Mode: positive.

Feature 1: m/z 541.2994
[69.0698,10] C5H9+; [81.0699,28] C6H9+; [83.0854,11] C6H11+; [95.0854,12] C7H11+; [97.0647,8] C6H9O+; [107.0855,9] C8H11+; [123.1167,100]; [159.0797,8] C11H11O+; [451.2510,7]; [487.2684,13] C28H39O7+ loss of 3 H2O
Assignment: Ion C28H45O10+, likely [M+H]+ of C28H44O10; structure open. Estimated probability 0.84. Retention time: 227 s.

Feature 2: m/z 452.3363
[69.0699,17] C5H9+; [81.0697,19] C6H9+; [95.0853,21] C7H11+; [107.0853,19] C8H11+; [109.1011,19] C8H13+; [111.0802,22] C7H11O+; [305.2108,17] C19H29O3+; [371.2567,22] C24H35O3+ loss of C2H11NO2; [389.2705,16]; [452.3362,100] C26H46NO5+ precursor
Assignment: Ion formula probably C26H46NO5+. Estimated probability 0.61. Retention time: 372 s.

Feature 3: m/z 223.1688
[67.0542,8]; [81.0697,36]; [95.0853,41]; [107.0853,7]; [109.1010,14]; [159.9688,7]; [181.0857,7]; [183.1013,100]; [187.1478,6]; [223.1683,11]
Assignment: The ion is C14H23O2+. Retention time: 329 s.

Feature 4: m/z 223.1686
[67.0542,18] C5H7+; [81.0697,32] C6H9+; [95.0853,40] C7H11+; [107.0853,7] C8H11+; [109.1010,17] C8H13+; [121.1009,8]; [183.1012,100]; [187.1478,10] C14H19+ loss of 2 H2O; [205.1583,6] C14H21O+ loss of H2O; [223.1684,15] C14H23O2+ precursor
Assignment: The ion is C14H23O2+. May be an in-source fragment. Estimated probability 1.00. Retention time: 382 s.

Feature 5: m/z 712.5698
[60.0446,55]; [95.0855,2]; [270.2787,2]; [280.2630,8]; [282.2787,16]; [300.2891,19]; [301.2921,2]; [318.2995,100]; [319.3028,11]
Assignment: Formula candidates: C41H78NO8+ (88% of fragment height). The first would be C41H77NO8 as [M+H]+. Assuming C41H78NO8+: peaks explained: 318.2995 C18H40NO3+, 300.2891 C18H38NO2+, 282.2787 C18H36NO+, 280.2630 C18H34NO+, 60.0446 C2H6NO+. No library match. Retention time: 356 s.

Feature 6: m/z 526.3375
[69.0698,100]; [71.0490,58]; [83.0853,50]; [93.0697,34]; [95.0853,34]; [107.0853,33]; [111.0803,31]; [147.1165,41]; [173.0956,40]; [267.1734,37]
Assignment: Fragments with one fitting formula: 147.1165 C11H15+, 111.0803 C7H11O+, 107.0853 C8H11+, 95.0853 C7H11+, 93.0697 C7H9+, 83.0853 C6H11+, 71.0490 C4H7O+, 69.0698 C5H9+. Formula candidates: C28H48NO8+ (95% of fragment height). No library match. Retention time: 320 s.

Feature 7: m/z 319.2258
[60.0445,3]; [95.0854,4] C7H11+; [97.0646,4] C6H9O+; [109.0646,4] C7H9O+; [135.0802,19] C9H11O+; [177.1270,30] C12H17O+; [191.1425,4] C13H19O+; [263.1638,9] C16H23O3+ loss of C4H8; [278.1745,38]; [319.2258,100] C20H31O3+ precursor
Assignment: Ion C20H31O3+, likely [M+H]+ of C20H30O3; structure open. Estimated probability 0.74. Retention time: 567 s.

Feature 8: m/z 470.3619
[69.0698,24] C5H9+; [81.0697,82] C6H9+; [95.0853,41] C7H11+; [109.1010,29] C8H13+; [121.1011,16]; [123.1165,17]; [149.1319,19] C11H17+; [167.0699,60] C9H11O3+; [429.2747,100]; [430.2770,23]
Assignment: The ion is C30H48NO3+. Class: Prenol lipids. Estimated probability 1.00. Retention time: 551 s.

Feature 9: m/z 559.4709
[67.0542,57] C5H7+; [69.0698,24] C5H9+; [81.0697,74] C6H9+; [95.0853,70] C7H11+; [109.1010,51] C8H13+; [123.1165,39]; [262.2525,100]; [279.2312,26] C18H31O2+; [280.2630,36]; [304.2631,30]
Assignment: Ion formula probably C36H63O4+. Estimated probability 0.82. Retention time: 630 s.

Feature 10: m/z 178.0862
[58.0653,18] C3H8N+; [91.0541,11] C7H7+ loss of C3H5NO2; [108.0443,15] C6H6NO+ loss of C4H6O; [119.0490,45] C8H7O+ loss of C2H5NO; [135.0912,12]; [150.0911,100] C9H12NO+ loss of CO; [160.0752,9] C10H10NO+ loss of H2O; [161.0590,12] C10H9O2+ loss of NH3; [161.0707,38]; [178.0859,32] C10H12NO2+ precursor
Assignment: The ion is C10H12NO2+. A better scan would help confirm this. Estimated probability 0.94. Retention time: 175 s.
Ranked candidates for C10H11NO2 [M+H]+: 5-Hydroxytryptophol, OCCc1c[nH]c2ccc(O)cc12 (9%); 2-(1H-indol-3-yl)ethane-1,1-diol, OC(O)Cc1c[nH]c2ccccc12 (3%); something else (88%)

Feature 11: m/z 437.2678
[85.0646,8] C5H9O+; [97.0647,5] C6H9O+; [119.0854,6] C9H11+; [133.1010,5]; [135.1166,11] C10H15+; [161.1321,7] C12H17+; [179.1427,100] C12H19O+; [180.1461,7]; [419.2039,8]; [437.2622,7]
Assignment: Ion C28H37O4+, likely [M+H]+ of C28H36O4; structure open. Estimated probability 0.76. Retention time: 244 s.

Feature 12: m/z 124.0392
[67.0542,1]; [68.0495,4] C4H6N+ loss of C2O2; [78.0337,2] C5H4N+ loss of CH2O2; [79.0542,1]; [80.0494,5] C5H6N+ loss of CO2; [81.0697,2]; [95.0491,1]; [96.0442,11] C5H6NO+ loss of CO; [106.0285,2] C6H4NO+ loss of H2O; [124.0392,100] C6H6NO2+ precursor
Assignment: [M+H]+ of C6H5NO2, probably nicotinic acid, O=C(O)c1cccnc1. Class: Pyridines and derivatives. Estimated probability 0.72. Retention time: 228 s.
Ranked candidates for C6H5NO2 [M+H]+: nicotinic acid, O=C(O)c1cccnc1 (72%); Isonicotinic acid, O=C(O)c1ccncc1 (7%); 1,4-dihydrofuro[3,4-b]pyrrol-6-one, O=C1OCc2cc[nH]c21 (3%); something else (18%)

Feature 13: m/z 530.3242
[69.0698,42] C5H9+; [87.0439,69] C4H7O2+; [107.0489,71] C7H7O+; [136.0617,82]; [216.0651,45] C12H10NO3+; [229.1944,95] C17H25+; [311.2359,69] C22H31O+; [444.2522,51] C29H34NO3+ loss of C5H10O; [512.3145,60] C34H42NO3+ loss of H2O; [530.3249,100] C34H44NO4+ precursor
Assignment: Ion C34H44NO4+, likely [M+H]+ of C34H43NO4; structure open. A better scan would help confirm this. Estimated probability 0.74. Retention time: 438 s.

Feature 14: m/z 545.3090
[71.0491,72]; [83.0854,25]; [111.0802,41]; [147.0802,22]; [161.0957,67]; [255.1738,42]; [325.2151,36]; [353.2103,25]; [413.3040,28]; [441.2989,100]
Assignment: Formula candidates: C31H45O8+ (100% of fragment height). Assuming C31H45O8+: peaks explained: 441.2989 C28H41O4+, 413.3040 C27H41O3+, 353.2103 C23H29O3+, 325.2151 C22H29O2+, 255.1738 C18H23O+, 161.0957 C11H13O+, 147.0802 C10H11O+, 111.0802 C7H11O+, 83.0854 C6H11+, 71.0491 C4H7O+. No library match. Retention time: 321 s.

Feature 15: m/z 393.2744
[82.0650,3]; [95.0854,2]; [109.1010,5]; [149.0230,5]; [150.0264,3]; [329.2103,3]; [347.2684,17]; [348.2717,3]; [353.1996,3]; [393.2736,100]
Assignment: The ion is C25H38NaO2+. This ion alone may not settle the call. Retention time: 316 s.

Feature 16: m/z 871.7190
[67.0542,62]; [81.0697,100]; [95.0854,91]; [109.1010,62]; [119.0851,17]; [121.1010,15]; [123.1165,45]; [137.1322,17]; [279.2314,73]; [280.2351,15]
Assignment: Fragments with one fitting formula: 137.1322 C10H17+, 119.0851 C9H11+, 109.1010 C8H13+, 95.0854 C7H11+, 81.0697 C6H9+, 67.0542 C5H7+. No formula scored well. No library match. Retention time: 677 s.

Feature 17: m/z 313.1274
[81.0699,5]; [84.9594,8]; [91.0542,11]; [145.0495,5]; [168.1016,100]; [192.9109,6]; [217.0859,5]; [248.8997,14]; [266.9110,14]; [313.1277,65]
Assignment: Fragments with one fitting formula: 91.0542 C7H7+, 81.0699 C6H9+. No formula scored well. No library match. Retention time: 131 s.

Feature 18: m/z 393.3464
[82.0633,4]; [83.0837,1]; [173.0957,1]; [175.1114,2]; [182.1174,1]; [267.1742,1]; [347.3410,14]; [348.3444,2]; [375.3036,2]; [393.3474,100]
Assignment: Neutral losses: CH2O2 to 347.3410. Formula candidates: C24H45N2O2+ (38% of fragment height). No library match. Retention time: 439 s.

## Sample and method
Sample origin: Alternaria
Instrument: Q Exactive
Preparation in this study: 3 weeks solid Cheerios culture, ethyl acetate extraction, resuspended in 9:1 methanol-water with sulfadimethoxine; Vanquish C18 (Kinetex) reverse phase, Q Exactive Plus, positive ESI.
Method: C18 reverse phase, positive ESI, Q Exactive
Time: 3 weeks
Extract: ethyl acetate
Material: fungal culture extract
Title: Chemical and Genetic Fungal Diversity
